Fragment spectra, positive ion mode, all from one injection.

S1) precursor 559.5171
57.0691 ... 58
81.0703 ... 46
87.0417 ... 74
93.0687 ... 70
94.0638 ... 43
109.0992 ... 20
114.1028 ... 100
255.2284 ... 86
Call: Ion formula probably C34H68N2NaO2+. Another ion of the same compound would help confirm this. RT = 12.8 min

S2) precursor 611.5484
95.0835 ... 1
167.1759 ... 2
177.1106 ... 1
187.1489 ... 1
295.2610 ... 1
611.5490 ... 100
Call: Ion formula C38H72N2NaO2+; adduct and structure open. Another ion of the same compound would help confirm this. Confidence 0.96. RT = 12.8 min.
Peaks: 611.5490 = C38H72N2NaO2+ (precursor); 295.2610 = C17H36NaO2+; 187.1489 = C14H19+

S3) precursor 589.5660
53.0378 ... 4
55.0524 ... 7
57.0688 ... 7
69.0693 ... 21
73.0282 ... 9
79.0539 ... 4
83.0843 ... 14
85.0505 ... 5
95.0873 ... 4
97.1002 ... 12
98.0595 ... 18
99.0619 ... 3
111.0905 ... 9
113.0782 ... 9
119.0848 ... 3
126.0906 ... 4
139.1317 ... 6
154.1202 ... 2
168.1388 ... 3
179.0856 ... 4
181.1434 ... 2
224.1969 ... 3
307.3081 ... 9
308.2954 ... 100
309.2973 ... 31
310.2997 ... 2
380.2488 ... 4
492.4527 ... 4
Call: Likely Ethylene dioleamide, CCCCCCCCC=CCCCCCCCC(=O)NCCNC(=O)CCCCCCCC=CCCCCCCCC or a close isomer (C38H72N2O2, [M+H]+). Likely class: Fatty Acyls. Confidence 0.74. RT = 12.9 min.
Peaks: 308.2954 = C20H38NO+; 126.0906 = C7H12NO+; 98.0595 = C5H8NO+; 97.1002 = C7H13+; 79.0539 = C6H7+; 73.0282 = C3H5O2+; 69.0693 = C5H9+; 53.0378 = C4H5+
Chance of each structure for C38H72N2O2 [M+H]+: Ethylene dioleamide, CCCCCCCCC=CCCCCCCCC(=O)NCCNC(=O)CCCCCCCC=CCCCCCCCC (21%); N-[2-[[(E)-octadec-11-enoyl]amino]ethyl]octadec-11-enamide, CCCCCCC=CCCCCCCCCCC(=O)NCCNC(=O)CCCCCCCCCC=CCCCCCC (7%); none of these (72%)

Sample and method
Organism or sample type: Tunicata
Acquired on: 6545 Q-TOF LC/MS
Preparation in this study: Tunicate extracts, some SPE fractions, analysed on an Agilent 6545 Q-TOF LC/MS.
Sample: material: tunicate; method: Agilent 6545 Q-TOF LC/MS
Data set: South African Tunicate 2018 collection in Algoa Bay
